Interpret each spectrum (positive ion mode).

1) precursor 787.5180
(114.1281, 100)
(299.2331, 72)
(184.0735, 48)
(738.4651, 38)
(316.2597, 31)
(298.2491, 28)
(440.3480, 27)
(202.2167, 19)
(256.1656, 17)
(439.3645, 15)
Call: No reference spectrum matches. No confident formula. Low-mass fragments fit 114.1281 C7H16N+. tR 43.7 min.

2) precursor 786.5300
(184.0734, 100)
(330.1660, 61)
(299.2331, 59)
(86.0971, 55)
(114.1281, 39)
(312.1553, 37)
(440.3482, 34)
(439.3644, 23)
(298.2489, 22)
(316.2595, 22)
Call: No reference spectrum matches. No confident formula. Low-mass fragments fit 114.1281 C7H16N+, 86.0971 C5H12N+. tR 43.2 min.

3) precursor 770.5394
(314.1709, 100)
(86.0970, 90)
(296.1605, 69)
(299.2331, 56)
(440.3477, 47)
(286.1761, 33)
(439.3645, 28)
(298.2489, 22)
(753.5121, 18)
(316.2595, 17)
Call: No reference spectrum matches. No confident formula. Low-mass fragments fit 86.0970 C5H12N+. tR 44.0 min.

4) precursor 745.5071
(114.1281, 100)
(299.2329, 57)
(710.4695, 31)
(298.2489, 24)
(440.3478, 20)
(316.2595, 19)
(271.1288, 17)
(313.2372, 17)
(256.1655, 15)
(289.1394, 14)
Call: Likely formula C36H68N6O10 ([M+H]+, ion C36H69N6O10+). Likely class: Carboxylic acids and derivatives. tR 43.9 min.
Annotated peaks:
- 710.4695 C36H64N5O9+ (H2O + NH3 lost)
- 316.2595 C16H34N3O3+
- 299.2329 C16H31N2O3+
- 298.2489 C16H32N3O2+
- 289.1394 C12H21N2O6+
- 271.1288 C12H19N2O5+
- 256.1655 C12H22N3O3+
- 114.1281 C7H16N+

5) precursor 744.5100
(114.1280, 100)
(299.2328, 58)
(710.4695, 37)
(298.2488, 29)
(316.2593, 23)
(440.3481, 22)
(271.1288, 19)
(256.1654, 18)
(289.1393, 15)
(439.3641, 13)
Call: Ion formula probably C36H74NO14+. A better scan would help confirm this. tR 43.3 min.

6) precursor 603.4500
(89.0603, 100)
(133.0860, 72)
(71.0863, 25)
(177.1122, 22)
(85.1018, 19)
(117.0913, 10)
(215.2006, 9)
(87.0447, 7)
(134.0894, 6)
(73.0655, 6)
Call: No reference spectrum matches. No confident formula. Low-mass fragments fit 117.0913 C6H13O2+, 89.0603 C4H9O2+, 87.0447 C4H7O2+, 85.1018 C6H13+, 73.0655 C4H9O+, 71.0863 C5H11+. Often a marker: 89.0603 (polyethylene glycol unit); isomers are possible. tR 43.9 min.

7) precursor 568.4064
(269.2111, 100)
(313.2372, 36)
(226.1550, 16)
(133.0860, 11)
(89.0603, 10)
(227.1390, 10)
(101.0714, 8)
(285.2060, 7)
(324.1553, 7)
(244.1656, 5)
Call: Tentatively CCCCCCCCCCCCCC(=O)NC(CC(N)=O)C(=O)NC(CCC(N)=O)C(=O)NC(C=O)CC(C)C or a related isomer (C29H53N5O6, [M+H]+). tR 43.7 min.
Chance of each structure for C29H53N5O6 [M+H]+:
- CCCCCCCCCCCCCC(=O)NC(CC(N)=O)C(=O)NC(CCC(N)=O)C(=O)NC(C=O)CC(C)C 0.69
- other 0.31
Annotated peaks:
- 324.1553 C15H22N3O5+
- 285.2060 C16H29O4+
- 269.2111 C16H29O3+
- 244.1656 C11H22N3O3+
- 227.1390 C11H19N2O3+
- 226.1550 C11H20N3O2+
- 101.0714 C4H9N2O+

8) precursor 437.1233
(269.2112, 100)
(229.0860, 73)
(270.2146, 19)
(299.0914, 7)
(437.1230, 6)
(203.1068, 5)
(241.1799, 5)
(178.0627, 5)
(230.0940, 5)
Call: Likely formula C24H20O8 ([M+H]+, ion C24H21O8+). Some main peaks are unassigned, so the spectrum may be mixed. tR 43.2 min.

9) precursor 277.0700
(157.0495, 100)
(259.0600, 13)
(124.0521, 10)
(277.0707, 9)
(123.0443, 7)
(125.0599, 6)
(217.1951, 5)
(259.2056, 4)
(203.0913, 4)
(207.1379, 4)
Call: Likely formula C14H12O6 ([M+H]+, ion C14H13O6+). A better scan would help confirm this. tR 43.7 min.
Annotated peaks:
- 277.0707 precursor
- 259.0600 C14H11O5+ (H2O lost)
- 157.0495 C7H9O4+ (C7H4O2 lost)
- 125.0599 C7H9O2+ (C7H4O4 lost)
- 124.0521 C7H8O2+•
- 123.0443 C7H7O2+ (C7H6O4 lost)

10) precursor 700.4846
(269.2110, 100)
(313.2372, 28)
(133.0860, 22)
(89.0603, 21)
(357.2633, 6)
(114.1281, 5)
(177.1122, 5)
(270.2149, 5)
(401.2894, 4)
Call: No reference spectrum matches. No confident formula. Low-mass fragments fit 114.1281 C7H16N+, 89.0603 C4H9O2+. Often a marker: 89.0603 (polyethylene glycol unit); isomers are possible. tR 43.2 min.

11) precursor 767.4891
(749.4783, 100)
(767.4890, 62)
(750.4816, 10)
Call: Likely formula C36H68N6O10 ([M+Na]+, ion C36H68N6NaO10+). This ion alone may not settle the call. tR 43.1 min.
Annotated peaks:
- 767.4890 precursor
- 749.4783 C36H66N6NaO9+ (H2O lost)

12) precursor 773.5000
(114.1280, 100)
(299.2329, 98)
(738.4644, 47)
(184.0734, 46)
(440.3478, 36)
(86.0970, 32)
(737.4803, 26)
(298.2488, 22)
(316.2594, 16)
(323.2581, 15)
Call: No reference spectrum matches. No confident formula. Mass differences fit H2O + NH3 to 738.4644, 2 H2O to 737.4803. Low-mass fragments fit 114.1280 C7H16N+, 86.0970 C5H12N+. tR 43.6 min.

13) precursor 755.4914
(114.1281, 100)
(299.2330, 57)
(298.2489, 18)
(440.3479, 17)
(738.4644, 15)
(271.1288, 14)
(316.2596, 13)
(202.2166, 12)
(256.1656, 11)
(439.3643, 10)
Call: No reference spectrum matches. No confident formula. Mass differences fit NH3 to 738.4644. Low-mass fragments fit 114.1281 C7H16N+. tR 43.6 min.

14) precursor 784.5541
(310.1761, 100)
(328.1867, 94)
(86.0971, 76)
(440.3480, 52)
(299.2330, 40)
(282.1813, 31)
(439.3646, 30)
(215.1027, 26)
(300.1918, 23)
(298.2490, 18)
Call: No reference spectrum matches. No confident formula. Low-mass fragments fit 86.0971 C5H12N+. tR 44.1 min.

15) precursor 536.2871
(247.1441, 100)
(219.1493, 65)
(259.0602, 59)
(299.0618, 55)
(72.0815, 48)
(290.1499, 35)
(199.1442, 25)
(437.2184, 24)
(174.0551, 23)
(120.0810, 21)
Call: Likely formula C29H37N5O5 ([M+H]+, ion C29H38N5O5+). tR 43.2 min.
Chance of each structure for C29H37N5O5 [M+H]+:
- CC(C)C1NC(=O)C(Cc2ccccc2)NC(=O)C(CC(=O)c2ccccc2N)NC(=O)C(C(C)C)NC1=O (in silico) 0.10
- other 0.90
Annotated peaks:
- 437.2184 C24H29N4O4+ (C5H9NO lost)
- 290.1499 C15H20N3O3+
- 259.0602 C14H11O5+
- 247.1441 C14H19N2O2+
- 219.1493 C13H19N2O+
- 199.1442 C10H19N2O2+
- 174.0551 C10H8NO2+
- 120.0810 C8H10N+
- 72.0815 C4H10N+

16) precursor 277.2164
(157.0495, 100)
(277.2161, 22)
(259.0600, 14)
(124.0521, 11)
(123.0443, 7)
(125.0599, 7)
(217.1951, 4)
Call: Composition C18H29O2+; not identified further. Some main peaks are unassigned, so the spectrum may be mixed. tR 43.8 min.

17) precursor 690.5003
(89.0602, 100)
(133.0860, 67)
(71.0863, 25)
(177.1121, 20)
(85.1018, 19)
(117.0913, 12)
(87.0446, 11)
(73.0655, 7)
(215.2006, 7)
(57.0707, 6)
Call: [M+NH4]+ of C33H68O13; best candidate, uncertain: CCCCCCCCCOCCOCCOCCOCCOCCOCCOCCOCCOCCOCCOCCOCCO. tR 43.5 min.
Chance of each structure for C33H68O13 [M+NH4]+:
- CCCCCCCCCOCCOCCOCCOCCOCCOCCOCCOCCOCCOCCOCCOCCO 0.53
- other 0.47
Annotated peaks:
- 215.2006 C13H27O2+
- 177.1121 C8H17O4+
- 133.0860 C6H13O3+
- 117.0913 C6H13O2+
- 89.0602 C4H9O2+
- 87.0446 C4H7O2+
- 85.1018 C6H13+
- 73.0655 C4H9O+
- 71.0863 C5H11+
- 57.0707 C4H9+

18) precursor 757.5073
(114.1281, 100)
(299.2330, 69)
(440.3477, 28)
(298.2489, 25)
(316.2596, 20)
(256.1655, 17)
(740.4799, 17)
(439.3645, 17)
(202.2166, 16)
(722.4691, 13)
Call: Ion formula probably C37H69N6O10+. tR 43.2 min.
Annotated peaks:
- 740.4799 C37H66N5O10+ (NH3 lost)
- 722.4691 C37H64N5O9+ (H2O + NH3 lost)
- 439.3645 C24H47N4O3+
- 316.2596 C16H34N3O3+
- 299.2330 C16H31N2O3+
- 298.2489 C16H32N3O2+
- 256.1655 C12H22N3O3+
- 202.2166 C12H28NO+
- 114.1281 C7H16N+

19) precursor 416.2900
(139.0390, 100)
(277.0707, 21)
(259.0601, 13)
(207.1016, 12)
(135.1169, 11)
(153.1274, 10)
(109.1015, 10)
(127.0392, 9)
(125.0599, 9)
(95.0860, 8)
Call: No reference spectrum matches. No confident formula. Low-mass fragments fit 135.1169 C10H15+, 127.0392 C6H7O3+, 125.0599 C7H9O2+, 109.1015 C8H13+, 95.0860 C7H11+. tR 43.3 min.

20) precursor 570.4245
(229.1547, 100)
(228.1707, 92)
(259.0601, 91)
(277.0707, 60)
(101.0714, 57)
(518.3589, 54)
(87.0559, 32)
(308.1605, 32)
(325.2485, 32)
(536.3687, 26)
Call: Tentatively CCCCCCCCCCCCCC(=O)NC(CC(N)=O)C(=O)NC(CCC(N)=O)C(=O)NC(CO)CC(C)C or a related isomer (C29H55N5O6, [M+H]+). Likely class: Carboxylic acids and derivatives. tR 44.1 min.
Chance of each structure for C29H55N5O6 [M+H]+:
- CCCCCCCCCCCCCC(=O)NC(CC(N)=O)C(=O)NC(CCC(N)=O)C(=O)NC(CO)CC(C)C 0.26
- other 0.74
Annotated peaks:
- 308.1605 C15H22N3O4+
- 277.0707 C14H13O6+
- 259.0601 C14H11O5+
- 229.1547 C11H21N2O3+
- 228.1707 C11H22N3O2+
- 101.0714 C4H9N2O+
- 87.0559 C3H7N2O+

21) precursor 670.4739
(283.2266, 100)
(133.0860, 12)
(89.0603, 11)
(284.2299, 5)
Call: Ion formula probably C33H68NO12+. tR 43.9 min.
Annotated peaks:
- 283.2266 C17H31O3+
- 133.0860 C6H13O3+
- 89.0603 C4H9O2+

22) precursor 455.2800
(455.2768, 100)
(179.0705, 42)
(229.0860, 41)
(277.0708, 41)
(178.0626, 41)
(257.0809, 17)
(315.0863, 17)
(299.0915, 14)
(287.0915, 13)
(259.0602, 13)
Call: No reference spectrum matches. No confident formula. tR 43.1 min.

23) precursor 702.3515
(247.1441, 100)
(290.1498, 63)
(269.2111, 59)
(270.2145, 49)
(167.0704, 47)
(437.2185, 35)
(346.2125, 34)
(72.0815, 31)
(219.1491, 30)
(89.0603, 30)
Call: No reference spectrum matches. No confident formula. Low-mass fragments fit 89.0603 C4H9O2+, 72.0815 C4H10N+. Often a marker: 89.0603 (polyethylene glycol unit); isomers are possible. tR 43.3 min.

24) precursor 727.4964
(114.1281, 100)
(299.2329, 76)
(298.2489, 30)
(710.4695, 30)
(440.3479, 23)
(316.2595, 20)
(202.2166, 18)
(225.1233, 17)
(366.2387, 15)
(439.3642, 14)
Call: Ion formula probably C36H67N6O9+. tR 43.8 min.
Annotated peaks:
- 710.4695 C36H64N5O9+ (NH3 lost)
- 439.3642 C24H47N4O3+
- 316.2595 C16H34N3O3+
- 299.2329 C16H31N2O3+
- 298.2489 C16H32N3O2+
- 225.1233 C11H17N2O3+
- 202.2166 C12H28NO+
- 114.1281 C7H16N+

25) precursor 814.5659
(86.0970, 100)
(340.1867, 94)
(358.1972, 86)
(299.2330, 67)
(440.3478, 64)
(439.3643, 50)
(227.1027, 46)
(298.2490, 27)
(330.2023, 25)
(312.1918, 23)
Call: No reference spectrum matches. No confident formula. Low-mass fragments fit 86.0970 C5H12N+. tR 43.6 min.

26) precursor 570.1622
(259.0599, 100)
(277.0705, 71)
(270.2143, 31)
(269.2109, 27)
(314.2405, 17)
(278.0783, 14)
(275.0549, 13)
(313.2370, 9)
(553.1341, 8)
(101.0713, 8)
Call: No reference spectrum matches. No confident formula. Low-mass fragments fit 101.0713 C4H9N2O+. tR 43.8 min.

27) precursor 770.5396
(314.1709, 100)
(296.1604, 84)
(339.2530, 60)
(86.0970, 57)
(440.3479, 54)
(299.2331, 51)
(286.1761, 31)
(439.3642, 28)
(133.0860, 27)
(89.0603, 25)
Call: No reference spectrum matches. No confident formula. Low-mass fragments fit 89.0603 C4H9O2+, 86.0970 C5H12N+. Often a marker: 89.0603 (polyethylene glycol unit); isomers are possible. tR 43.4 min.

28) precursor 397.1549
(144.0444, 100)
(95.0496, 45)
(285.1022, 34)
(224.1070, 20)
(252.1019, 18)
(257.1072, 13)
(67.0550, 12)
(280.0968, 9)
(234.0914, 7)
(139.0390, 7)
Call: Likely formula C25H20N2O3 ([M+H]+, ion C25H21N2O3+). tR 43.4 min.
Annotated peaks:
- 285.1022 C19H13N2O+ (C6H8O2 lost)
- 280.0968 C17H14NO3+ (C8H7N lost)
- 257.1072 C18H13N2+ (C7H8O3 lost)
- 252.1019 C16H14NO2+ (C9H7NO lost)
- 234.0914 C16H12NO+ (C9H9NO2 lost)
- 224.1070 C15H14NO+ (C10H7NO2 lost)
- 144.0444 C9H6NO+
- 139.0390 C7H7O3+
- 95.0496 C6H7O+
- 67.0550 C5H7+

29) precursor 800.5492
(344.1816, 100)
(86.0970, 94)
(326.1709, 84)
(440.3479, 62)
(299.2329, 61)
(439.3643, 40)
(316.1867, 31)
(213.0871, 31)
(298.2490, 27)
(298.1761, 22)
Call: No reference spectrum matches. No confident formula. Low-mass fragments fit 86.0970 C5H12N+. tR 43.8 min.

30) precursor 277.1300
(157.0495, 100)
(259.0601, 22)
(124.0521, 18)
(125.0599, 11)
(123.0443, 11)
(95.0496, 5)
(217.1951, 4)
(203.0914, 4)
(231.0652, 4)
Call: Tentatively Triethyl citrate, CCOC(=O)CC(O)(CC(=O)OCC)C(=O)OCC or a related isomer (C12H20O7, [M+H]+). tR 43.9 min.
Annotated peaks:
- 203.0914 C9H15O5+ (C3H6O2 lost)
- 157.0495 C7H9O4+ (C5H12O3 lost)
- 125.0599 C7H9O2+ (C5H12O5 lost)
- 124.0521 C7H8O2+•
- 123.0443 C7H7O2+ (C5H14O5 lost)
- 95.0496 C6H7O+ (C6H14O6 lost)

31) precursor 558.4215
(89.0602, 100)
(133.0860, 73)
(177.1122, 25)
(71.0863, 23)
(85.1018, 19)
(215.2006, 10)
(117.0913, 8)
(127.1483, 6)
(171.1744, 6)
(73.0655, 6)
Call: [M+NH4]+ of C27H56O10; best candidate, uncertain: CCCCCCCCCOCCOCCOCCOCCOCCOCCOCCOCCOCCO. tR 43.9 min.
Chance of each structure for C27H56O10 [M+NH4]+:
- CCCCCCCCCOCCOCCOCCOCCOCCOCCOCCOCCOCCO 0.54
- other 0.46
Annotated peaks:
- 215.2006 C13H27O2+
- 177.1122 C8H17O4+
- 171.1744 C11H23O+
- 133.0860 C6H13O3+
- 127.1483 C9H19+
- 117.0913 C6H13O2+
- 89.0602 C4H9O2+
- 85.1018 C6H13+
- 73.0655 C4H9O+
- 71.0863 C5H11+

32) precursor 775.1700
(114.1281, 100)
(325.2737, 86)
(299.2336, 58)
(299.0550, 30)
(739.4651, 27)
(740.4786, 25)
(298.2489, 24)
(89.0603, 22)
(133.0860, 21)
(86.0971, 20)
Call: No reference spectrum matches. No confident formula. Low-mass fragments fit 114.1281 C7H16N+, 89.0603 C4H9O2+, 86.0971 C5H12N+. Often a marker: 89.0603 (polyethylene glycol unit); isomers are possible. tR 43.6 min.

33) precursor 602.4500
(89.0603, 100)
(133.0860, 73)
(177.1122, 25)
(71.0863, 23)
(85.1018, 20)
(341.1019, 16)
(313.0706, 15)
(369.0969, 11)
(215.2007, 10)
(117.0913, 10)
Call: [M+NH4]+ of C29H60O11; best candidate, uncertain: CCCCCCCCCOCCOCCOCCOCCOCCOCCOCCOCCOCCOCCO. tR 43.8 min.
Chance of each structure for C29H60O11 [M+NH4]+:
- CCCCCCCCCOCCOCCOCCOCCOCCOCCOCCOCCOCCOCCO 0.58
- other 0.42
Annotated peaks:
- 215.2007 C13H27O2+
- 177.1122 C8H17O4+
- 133.0860 C6H13O3+
- 117.0913 C6H13O2+
- 89.0603 C4H9O2+
- 85.1018 C6H13+
- 71.0863 C5H11+

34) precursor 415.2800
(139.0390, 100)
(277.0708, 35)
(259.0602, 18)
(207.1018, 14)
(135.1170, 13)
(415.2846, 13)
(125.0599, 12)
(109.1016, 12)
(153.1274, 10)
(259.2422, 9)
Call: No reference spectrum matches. No confident formula. Low-mass fragments fit 135.1170 C10H15+, 125.0599 C7H9O2+, 109.1016 C8H13+. tR 43.3 min.

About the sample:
Organism: Aspergillus nidulans
Acquired on: Q Exactive
Preparation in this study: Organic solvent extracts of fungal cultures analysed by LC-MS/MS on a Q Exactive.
Genotype: rpdA knockdown
Strain: FGSC A4
Extract: organic solvent extract
Title: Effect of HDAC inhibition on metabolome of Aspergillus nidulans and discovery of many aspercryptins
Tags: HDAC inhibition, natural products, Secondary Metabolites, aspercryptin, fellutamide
